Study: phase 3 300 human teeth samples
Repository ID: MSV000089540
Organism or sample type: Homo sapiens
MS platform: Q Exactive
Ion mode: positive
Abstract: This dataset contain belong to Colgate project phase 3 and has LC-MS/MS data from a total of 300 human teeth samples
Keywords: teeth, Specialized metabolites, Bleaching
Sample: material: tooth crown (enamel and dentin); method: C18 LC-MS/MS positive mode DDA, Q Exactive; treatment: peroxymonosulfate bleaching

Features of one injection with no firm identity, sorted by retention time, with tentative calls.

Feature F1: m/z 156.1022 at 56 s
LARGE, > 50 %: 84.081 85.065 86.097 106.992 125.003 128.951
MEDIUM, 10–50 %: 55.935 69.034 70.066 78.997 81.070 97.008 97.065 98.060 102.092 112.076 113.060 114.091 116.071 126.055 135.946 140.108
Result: C8H14NO2+; most likely C8H13NO2 as [M+H]+. No structure assigned.
Annotated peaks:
126.055 C6H8NO2+ (C2H6 lost)
116.071 C5H10NO2+ (C3H4 lost)
114.091 C6H12NO+ (C2H2O lost)
113.060 C6H9O2+ (C2H5N lost)
112.076 C6H10NO+ (C2H4O lost)
102.092 C5H12NO+ (C3H2O lost)
98.060 C5H8NO+ (C3H6O lost)
97.065 C6H9O+ (C2H5NO lost)
86.097 C5H12N+ (C3H2O2 lost)
85.065 C5H9O+ (C3H5NO lost)
84.081 C5H10N+ (C3H4O2 lost)
81.070 C6H9+ (C2H5NO2 lost)
70.066 C4H8N+ (C4H6O2 lost)
69.034 C4H5O+ (C4H9NO lost)

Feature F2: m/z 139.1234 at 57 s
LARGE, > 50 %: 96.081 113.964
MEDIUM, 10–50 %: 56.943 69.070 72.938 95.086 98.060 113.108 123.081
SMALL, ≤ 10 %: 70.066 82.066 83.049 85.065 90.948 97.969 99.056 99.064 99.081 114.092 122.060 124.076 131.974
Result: Best ion formula, uncertain: C8H15N2+. This scan alone may not settle the call. Much of the strong signal is not assigned to this ion.

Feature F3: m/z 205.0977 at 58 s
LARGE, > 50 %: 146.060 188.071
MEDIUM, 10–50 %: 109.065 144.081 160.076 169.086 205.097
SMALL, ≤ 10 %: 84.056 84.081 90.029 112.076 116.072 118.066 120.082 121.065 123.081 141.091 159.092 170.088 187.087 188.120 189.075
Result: [M+H]+ of C11H12N2O2; a weak lead is Tryptophan, NC(Cc1c[nH]c2ccccc12)C(=O)O or something close to it. Likely class: Indoles and derivatives.
Candidates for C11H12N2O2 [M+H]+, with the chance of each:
Tryptophan, NC(Cc1c[nH]c2ccccc12)C(=O)O: 0.41
other: 0.59
Annotated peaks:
205.097 C11H13N2O2+ precursor
188.071 C11H10NO2+ (NH3 lost)
187.087 C11H11N2O+ (H2O lost)
160.076 C10H10NO+ (CH3NO lost)
159.092 C10H11N2+ (CH2O2 lost)
146.060 C9H8NO+ (C2H5NO lost)
144.081 C10H10N+ (CH3NO2 lost)
120.082 C8H10N+ (C3H3NO2 lost)
118.066 C8H8N+ (C3H5NO2 lost)
109.065 C7H9O+ (C4H4N2O lost)

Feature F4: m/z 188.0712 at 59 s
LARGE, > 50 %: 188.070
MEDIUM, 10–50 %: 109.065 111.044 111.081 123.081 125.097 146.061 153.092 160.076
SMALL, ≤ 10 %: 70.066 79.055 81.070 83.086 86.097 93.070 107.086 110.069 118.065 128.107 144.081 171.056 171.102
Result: Best ion formula, uncertain: C11H10NO2+.

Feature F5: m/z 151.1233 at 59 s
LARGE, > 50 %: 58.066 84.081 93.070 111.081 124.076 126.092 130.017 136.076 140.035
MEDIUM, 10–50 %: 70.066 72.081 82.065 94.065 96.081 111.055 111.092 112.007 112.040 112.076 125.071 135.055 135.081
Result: Best ion formula, uncertain: C9H15N2+. Much of the strong signal is not assigned to this ion.

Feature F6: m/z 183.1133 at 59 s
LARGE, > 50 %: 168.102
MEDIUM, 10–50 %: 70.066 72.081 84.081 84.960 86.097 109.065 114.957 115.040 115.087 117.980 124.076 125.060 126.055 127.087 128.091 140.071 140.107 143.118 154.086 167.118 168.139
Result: Best ion formula, uncertain: C9H15N2O2+.
Annotated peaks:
154.086 C8H12NO2+ (CH3N lost)
140.107 C8H14NO+ (HNCO lost)
140.071 C7H10NO2+ (C2H5N lost)
127.087 C6H11N2O+ (C3H4O lost)
126.055 C6H8NO2+ (C3H7N lost)
125.060 C7H9O2+ (C2H6N2 lost)
124.076 C7H10NO+ (C2H5NO lost)
115.087 C5H11N2O+ (C4H4O lost)
109.065 C7H9O+ (C2H6N2O lost)
86.097 C5H12N+ (C4H3NO2 lost)
84.081 C5H10N+ (C4H5NO2 lost)
72.081 C4H10N+
70.066 C4H8N+

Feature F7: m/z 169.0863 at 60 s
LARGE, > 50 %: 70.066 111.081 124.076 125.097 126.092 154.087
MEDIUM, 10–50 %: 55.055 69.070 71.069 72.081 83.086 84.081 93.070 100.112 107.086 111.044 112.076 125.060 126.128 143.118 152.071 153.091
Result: Mass differences fit CO2 to 125.097, C3H2O3 to 83.086. Low-mass fragments fit 125.097 C8H13O+, 125.060 C7H9O2+, 124.076 C7H10NO+, 112.076 C6H10NO+, 111.081 C7H11O+, 111.044 C6H7O2+, 107.086 C8H11+, 93.070 C7H9+, 83.086 C6H11+, 69.070 C5H9+, 55.055 C4H7+. No formula scored well. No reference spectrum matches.

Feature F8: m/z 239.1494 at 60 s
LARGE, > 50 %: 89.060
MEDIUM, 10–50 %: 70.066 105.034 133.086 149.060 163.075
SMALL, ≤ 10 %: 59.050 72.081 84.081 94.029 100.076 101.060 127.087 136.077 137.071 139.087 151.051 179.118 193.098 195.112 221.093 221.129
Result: Low-mass fragments fit 139.087 C7H11N2O+, 137.071 C7H9N2O+, 133.086 C6H13O3+, 127.087 C6H11N2O+, 94.029 C5H4NO+, 89.060 C4H9O2+, 84.081 C5H10N+, 70.066 C4H8N+, 59.050 C3H7O+. No formula scored well. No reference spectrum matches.

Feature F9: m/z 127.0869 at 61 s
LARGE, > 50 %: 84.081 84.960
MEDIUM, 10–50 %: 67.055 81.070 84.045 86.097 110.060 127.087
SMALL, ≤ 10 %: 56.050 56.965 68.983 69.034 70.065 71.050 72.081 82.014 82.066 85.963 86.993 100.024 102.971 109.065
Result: C6H11N2O+; most likely C6H10N2O as [M+H]+. No structure assigned.
Annotated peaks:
127.087 C6H11N2O+ precursor
110.060 C6H8NO+ (NH3 lost)
84.081 C5H10N+ (HNCO lost)
84.045 C4H6NO+ (C2H5N lost)
82.066 C5H8N+ (CH3NO lost)
72.081 C4H10N+ (C2HNO lost)
71.050 C4H7O+ (C2H4N2 lost)
70.065 C4H8N+ (C2H3NO lost)
69.034 C4H5O+ (C2H6N2 lost)
67.055 C5H7+ (CH4N2O lost)
56.050 C3H6N+ (C3H5NO lost)

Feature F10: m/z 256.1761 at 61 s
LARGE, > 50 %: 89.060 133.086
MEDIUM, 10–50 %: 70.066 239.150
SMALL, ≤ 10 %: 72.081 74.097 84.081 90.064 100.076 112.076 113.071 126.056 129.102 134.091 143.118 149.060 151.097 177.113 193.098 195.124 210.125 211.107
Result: [M+NH4]+ of C10H22O6; best candidate, uncertain: pentaethylene glycol, OCCOCCOCCOCCOCCO. Likely class: Organooxygen compounds.
Candidates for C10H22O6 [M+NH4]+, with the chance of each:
pentaethylene glycol, OCCOCCOCCOCCOCCO: 0.57
other: 0.43
Annotated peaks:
239.150 C10H23O6+ (NH3 lost)
177.113 C8H17O4+ (C2H9NO2 lost)
133.086 C6H13O3+
89.060 C4H9O2+

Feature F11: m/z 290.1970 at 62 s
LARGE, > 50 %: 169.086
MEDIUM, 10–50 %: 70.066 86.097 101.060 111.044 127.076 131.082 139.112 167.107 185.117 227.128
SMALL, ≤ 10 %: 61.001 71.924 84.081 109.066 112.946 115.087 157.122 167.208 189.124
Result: Best ion formula, uncertain: C14H28NO5+.
Annotated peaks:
227.128 C12H19O4+ (C2H9NO lost)
185.117 C10H17O3+
157.122 C9H17O2+
139.112 C9H15O+
127.076 C7H11O2+
111.044 C6H7O2+
109.066 C7H9O+
101.060 C5H9O2+

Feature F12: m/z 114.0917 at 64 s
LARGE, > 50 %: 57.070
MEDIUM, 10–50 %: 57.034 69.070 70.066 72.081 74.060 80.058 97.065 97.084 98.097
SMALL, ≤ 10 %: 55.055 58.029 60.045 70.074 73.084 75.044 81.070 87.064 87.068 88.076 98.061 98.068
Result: C6H12NO+; most likely C6H11NO as [M+H]+. No structure assigned.
Annotated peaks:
98.061 C5H8NO+ (CH4 lost)
97.065 C6H9O+ (NH3 lost)
88.076 C4H10NO+ (C2H2 lost)
74.060 C3H8NO+ (C3H4 lost)
72.081 C4H10N+ (C2H2O lost)
70.066 C4H8N+ (C2H4O lost)
69.070 C5H9+ (CH3NO lost)
60.045 C2H6NO+ (C4H6 lost)
58.029 C2H4NO+ (C4H8 lost)
57.070 C4H9+ (C2H3NO lost)
57.034 C3H5O+ (C3H7N lost)
55.055 C4H7+ (C2H5NO lost)

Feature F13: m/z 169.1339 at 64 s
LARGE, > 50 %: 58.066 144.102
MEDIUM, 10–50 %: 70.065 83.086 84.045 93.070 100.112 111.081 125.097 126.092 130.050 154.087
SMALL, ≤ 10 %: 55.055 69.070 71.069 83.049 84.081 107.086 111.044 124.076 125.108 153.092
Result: Best ion formula, uncertain: C9H17N2O+.
Annotated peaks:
126.092 C7H12NO+ (C2H5N lost)
125.108 C7H13N2+ (C2H4O lost)
125.097 C8H13O+ (CH4N2 lost)
124.076 C7H10NO+ (C2H7N lost)
111.081 C7H11O+ (C2H6N2 lost)
107.086 C8H11+ (CH6N2O lost)
100.112 C6H14N+ (C3H3NO lost)
93.070 C7H9+ (C2H8N2O lost)
84.081 C5H10N+ (C4H7NO lost)
84.045 C4H6NO+ (C5H11N lost)
83.086 C6H11+ (C3H6N2O lost)
83.049 C5H7O+ (C4H10N2 lost)
70.065 C4H8N+ (C5H9NO lost)
69.070 C5H9+
58.066 C3H8N+
55.055 C4H7+

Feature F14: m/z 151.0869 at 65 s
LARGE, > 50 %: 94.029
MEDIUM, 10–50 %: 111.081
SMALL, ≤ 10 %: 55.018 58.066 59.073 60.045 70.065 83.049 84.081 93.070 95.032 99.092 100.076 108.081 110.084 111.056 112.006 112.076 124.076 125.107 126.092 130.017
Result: C8H11N2O+; most likely C8H10N2O as [M+H]+. No structure assigned.
Annotated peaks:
124.076 C7H10NO+ (HCN lost)
111.081 C7H11O+ (CN2 lost)
111.056 C5H7N2O+ (C3H4 lost)
94.029 C5H4NO+ (C3H7N lost)
93.070 C7H9+ (CH2N2O lost)
84.081 C5H10N+ (C3HNO lost)
70.065 C4H8N+ (C4H3NO lost)
60.045 C2H6NO+ (C6H5N lost)

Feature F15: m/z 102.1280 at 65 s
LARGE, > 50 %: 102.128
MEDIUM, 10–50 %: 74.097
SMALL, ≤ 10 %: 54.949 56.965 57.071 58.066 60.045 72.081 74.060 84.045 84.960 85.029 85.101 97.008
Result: [M+H]+ of C6H15N, probably Triethylamine, CCN(CC)CC. Likely class: Organonitrogen compounds.
Candidates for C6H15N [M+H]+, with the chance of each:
Triethylamine, CCN(CC)CC: 0.71
other: 0.29
Annotated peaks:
102.128 C6H16N+ precursor
85.101 C6H13+ (NH3 lost)
74.097 C4H12N+ (C2H4 lost)
72.081 C4H10N+ (C2H6 lost)
58.066 C3H8N+ (C3H8 lost)
57.071 C4H9+ (C2H7N lost)

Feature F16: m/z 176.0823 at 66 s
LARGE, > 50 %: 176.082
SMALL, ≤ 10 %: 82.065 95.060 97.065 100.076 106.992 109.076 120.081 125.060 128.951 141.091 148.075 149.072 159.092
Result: Best ion formula, uncertain: C9H10N3O+. This scan alone may not settle the call.

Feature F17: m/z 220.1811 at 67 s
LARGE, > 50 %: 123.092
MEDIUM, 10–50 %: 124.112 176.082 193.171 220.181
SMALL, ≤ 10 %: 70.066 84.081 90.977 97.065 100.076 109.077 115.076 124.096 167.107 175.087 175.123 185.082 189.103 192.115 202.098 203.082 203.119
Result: Best ion formula, uncertain: C13H22N3+.
Annotated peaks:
220.181 C13H22N3+ precursor
193.171 C12H21N2+ (HCN lost)
124.112 C8H14N+ (C5H8N2 lost)
109.077 C6H9N2+
70.066 C4H8N+

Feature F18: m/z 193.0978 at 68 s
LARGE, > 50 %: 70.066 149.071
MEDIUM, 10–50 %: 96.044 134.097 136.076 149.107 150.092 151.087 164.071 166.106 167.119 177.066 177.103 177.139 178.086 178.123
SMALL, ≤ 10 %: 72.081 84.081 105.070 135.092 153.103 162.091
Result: Best ion formula, uncertain: C10H13N2O2+. This scan alone may not settle the call.
Candidates, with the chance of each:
O=C1C2CCCN2C(=O)C2=CCCN12 as [M+H]+ (in silico): 0.09
Pelopurin A, O=C1C2CCCN2C(=O)C2(O)CCCN12 as [M+H-H2O]+: 0.03
other: 0.88
Annotated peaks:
177.066 C9H9N2O2+ (CH4 lost)
164.071 C9H10NO2+ (CH3N lost)
151.087 C8H11N2O+ (C2H2O lost)
150.092 C9H12NO+ (HNCO lost)
149.107 C9H13N2+ (CO2 lost)
149.071 C8H9N2O+ (C2H4O lost)
136.076 C8H10NO+ (C2H3NO lost)
135.092 C8H11N2+ (C2H2O2 lost)
134.097 C9H12N+ (CHNO2 lost)
105.070 C8H9+ (C2H4N2O2 lost)
96.044 C5H6NO+ (C5H7NO lost)
84.081 C5H10N+
72.081 C4H10N+
70.066 C4H8N+

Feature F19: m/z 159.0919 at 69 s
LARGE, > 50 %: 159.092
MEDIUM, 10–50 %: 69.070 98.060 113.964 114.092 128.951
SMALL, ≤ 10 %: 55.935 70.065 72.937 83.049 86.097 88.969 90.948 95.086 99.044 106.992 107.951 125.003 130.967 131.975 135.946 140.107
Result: Best ion formula, uncertain: C10H11N2+. This scan alone may not settle the call.

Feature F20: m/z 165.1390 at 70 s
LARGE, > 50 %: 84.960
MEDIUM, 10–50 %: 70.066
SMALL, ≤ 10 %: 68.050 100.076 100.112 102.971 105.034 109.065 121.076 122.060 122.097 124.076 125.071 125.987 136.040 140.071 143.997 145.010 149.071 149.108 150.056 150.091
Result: Composition C10H17N2+; not identified further. This scan alone may not settle the call. Much of the strong signal is not assigned to this ion.

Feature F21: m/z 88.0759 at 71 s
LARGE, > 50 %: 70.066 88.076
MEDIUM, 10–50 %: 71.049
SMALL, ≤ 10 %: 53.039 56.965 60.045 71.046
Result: C4H10NO+; most likely C4H9NO as [M+H]+. No structure assigned. This scan alone may not settle the call.
Candidates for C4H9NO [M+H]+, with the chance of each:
3-iminobutan-2-ol, CC(=N)C(C)O: 0.12
4-iminobutan-2-ol, CC(O)CC=N: 0.07
4-iminobutan-1-ol, N=CCCCO: 0.05
other: 0.76
Annotated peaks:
88.076 C4H10NO+ precursor
71.049 C4H7O+ (NH3 lost)
70.066 C4H8N+ (H2O lost)
53.039 C4H5+ (H2O + NH3 lost)

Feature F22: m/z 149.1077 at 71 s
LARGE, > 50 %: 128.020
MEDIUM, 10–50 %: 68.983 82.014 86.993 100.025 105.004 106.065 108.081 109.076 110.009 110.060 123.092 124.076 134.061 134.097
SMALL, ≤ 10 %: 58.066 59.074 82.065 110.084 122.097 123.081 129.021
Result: Best ion formula, uncertain: C9H13N2+. This scan alone may not settle the call. Much of the strong signal is not assigned to this ion.
